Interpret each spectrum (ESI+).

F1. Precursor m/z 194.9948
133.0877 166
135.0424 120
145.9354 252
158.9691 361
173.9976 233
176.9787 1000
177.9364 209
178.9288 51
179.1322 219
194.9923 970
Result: Likely inorganic or metal-containing ion. A better scan would help confirm this. Estimated probability 0.78. tR 2.3 min.

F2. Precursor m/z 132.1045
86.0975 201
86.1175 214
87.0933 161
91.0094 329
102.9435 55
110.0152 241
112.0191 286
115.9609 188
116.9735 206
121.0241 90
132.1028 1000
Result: No annotation. tR 7.2 min.

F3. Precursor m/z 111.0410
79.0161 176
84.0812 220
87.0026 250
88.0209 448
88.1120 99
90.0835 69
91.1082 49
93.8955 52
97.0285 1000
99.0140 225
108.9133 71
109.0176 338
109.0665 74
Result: Not annotated. tR 6.6 min.

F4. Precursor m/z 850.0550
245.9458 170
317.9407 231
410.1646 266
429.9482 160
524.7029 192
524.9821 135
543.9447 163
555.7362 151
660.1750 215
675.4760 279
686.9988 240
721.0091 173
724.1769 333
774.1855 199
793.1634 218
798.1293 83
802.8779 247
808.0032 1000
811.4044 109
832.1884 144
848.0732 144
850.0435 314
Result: Precursor loses C3H6 to 808.0032, C5H7NO3 to 721.0091. tR 5.8 min.

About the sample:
Organism or sample type: Homo sapiens
Acquired on: maXis
Run details: extract: ethanol-water 1:1; method: C18 reverse phase, ESI positive, maXis; material: facial skin swab; clinical group: healthy
Study: Shiseido skin samples
Repository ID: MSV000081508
